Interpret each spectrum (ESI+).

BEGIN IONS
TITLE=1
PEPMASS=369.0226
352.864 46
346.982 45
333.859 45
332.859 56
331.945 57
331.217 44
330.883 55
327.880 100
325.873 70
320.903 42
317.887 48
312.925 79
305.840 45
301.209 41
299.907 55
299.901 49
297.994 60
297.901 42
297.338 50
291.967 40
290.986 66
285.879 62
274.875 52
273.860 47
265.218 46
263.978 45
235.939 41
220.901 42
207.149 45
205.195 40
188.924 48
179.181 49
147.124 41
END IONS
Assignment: Reads as inorganic or metal-containing ion. Confidence 0.65. tR 13.8 min.

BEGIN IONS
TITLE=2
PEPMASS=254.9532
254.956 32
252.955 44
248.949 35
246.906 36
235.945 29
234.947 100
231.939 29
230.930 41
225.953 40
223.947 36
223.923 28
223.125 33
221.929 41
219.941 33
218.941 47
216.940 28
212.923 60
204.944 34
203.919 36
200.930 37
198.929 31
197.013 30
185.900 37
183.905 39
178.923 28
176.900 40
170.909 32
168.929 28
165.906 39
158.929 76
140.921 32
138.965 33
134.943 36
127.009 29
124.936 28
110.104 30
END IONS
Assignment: Reads as inorganic or metal-containing ion. Confidence 0.65. tR 13.8 min.

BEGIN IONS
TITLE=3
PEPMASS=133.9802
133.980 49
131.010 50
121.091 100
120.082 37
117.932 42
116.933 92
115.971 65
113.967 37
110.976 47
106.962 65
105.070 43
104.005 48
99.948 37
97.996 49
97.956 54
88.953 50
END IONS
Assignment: Reads as inorganic or metal-containing ion. Confidence 0.80. tR 13.8 min.

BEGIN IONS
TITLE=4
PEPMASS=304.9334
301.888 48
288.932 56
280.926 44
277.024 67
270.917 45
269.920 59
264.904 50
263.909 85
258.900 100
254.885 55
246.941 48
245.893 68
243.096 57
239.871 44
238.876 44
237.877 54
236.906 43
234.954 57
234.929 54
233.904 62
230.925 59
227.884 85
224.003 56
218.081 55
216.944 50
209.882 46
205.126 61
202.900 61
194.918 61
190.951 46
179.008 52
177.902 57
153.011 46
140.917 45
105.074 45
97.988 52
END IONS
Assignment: Reads as inorganic or metal-containing ion. Confidence 0.65. tR 13.8 min.

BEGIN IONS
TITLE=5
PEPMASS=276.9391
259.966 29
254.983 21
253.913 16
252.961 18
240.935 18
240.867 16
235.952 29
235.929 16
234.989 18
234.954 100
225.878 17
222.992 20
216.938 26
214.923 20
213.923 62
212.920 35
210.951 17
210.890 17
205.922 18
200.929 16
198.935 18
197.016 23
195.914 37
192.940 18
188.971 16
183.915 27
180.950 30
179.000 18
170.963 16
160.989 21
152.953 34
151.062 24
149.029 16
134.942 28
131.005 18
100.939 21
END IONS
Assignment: Reads as inorganic or metal-containing ion. Confidence 0.65. tR 13.8 min.

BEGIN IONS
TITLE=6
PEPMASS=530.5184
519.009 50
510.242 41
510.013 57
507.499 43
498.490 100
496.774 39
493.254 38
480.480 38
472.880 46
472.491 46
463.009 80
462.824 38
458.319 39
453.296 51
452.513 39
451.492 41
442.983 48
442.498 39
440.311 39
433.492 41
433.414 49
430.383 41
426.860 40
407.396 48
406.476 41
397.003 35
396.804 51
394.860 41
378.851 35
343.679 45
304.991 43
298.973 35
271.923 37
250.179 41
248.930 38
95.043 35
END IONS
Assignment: Tentative composition C32H68NO4+. Some main peaks are unassigned, so the spectrum may be mixed. tR 13.9 min.

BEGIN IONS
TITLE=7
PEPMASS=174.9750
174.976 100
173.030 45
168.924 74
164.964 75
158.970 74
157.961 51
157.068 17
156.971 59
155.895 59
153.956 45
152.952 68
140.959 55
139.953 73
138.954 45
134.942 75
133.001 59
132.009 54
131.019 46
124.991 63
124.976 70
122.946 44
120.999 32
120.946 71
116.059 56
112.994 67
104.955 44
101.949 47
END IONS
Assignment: Reads as inorganic or metal-containing ion. Confidence 0.65. tR 13.9 min.

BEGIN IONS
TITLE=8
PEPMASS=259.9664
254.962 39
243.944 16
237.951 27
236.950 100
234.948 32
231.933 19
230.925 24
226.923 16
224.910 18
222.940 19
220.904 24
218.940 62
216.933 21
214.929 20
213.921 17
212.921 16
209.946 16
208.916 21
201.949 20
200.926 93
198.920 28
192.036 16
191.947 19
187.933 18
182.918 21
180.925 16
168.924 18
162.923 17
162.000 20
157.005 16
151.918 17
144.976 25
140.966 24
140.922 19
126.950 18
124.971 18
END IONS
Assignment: Reads as inorganic or metal-containing ion. Confidence 0.65. tR 13.9 min.

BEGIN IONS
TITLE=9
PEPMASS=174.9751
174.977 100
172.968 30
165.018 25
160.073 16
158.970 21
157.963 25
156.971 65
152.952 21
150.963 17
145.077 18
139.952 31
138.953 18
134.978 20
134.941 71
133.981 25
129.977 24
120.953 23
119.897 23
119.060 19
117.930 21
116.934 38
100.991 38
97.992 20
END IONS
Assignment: Reads as inorganic or metal-containing ion. Confidence 0.65. tR 14.0 min.

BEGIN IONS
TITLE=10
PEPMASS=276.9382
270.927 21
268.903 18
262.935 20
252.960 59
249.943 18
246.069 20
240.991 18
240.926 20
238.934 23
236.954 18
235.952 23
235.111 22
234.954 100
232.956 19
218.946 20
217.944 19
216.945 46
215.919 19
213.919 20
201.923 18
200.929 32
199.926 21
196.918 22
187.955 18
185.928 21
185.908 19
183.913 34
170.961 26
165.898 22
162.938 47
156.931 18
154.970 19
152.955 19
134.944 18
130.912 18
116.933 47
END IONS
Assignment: Reads as inorganic or metal-containing ion. Confidence 0.65. tR 14.0 min.

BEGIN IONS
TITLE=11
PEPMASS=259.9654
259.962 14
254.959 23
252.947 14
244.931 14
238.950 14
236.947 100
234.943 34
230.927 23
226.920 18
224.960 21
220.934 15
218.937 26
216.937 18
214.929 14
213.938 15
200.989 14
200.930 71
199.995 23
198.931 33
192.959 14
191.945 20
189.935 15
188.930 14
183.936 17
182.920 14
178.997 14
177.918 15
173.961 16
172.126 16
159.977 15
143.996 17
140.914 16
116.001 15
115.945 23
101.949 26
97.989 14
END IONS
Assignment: Reads as inorganic or metal-containing ion. Confidence 0.65. tR 14.0 min.

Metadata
Organism: Homo sapiens
Mass spectrometer: maXis
Preparation in this study: Mucus samples analysed by UPLC-MS/MS on a maXis QTOF instrument.
Material: lung mucus (sputum)
Project: CF sinusitis samples
Keywords: cystic fibrosis, sinusitis, sputum
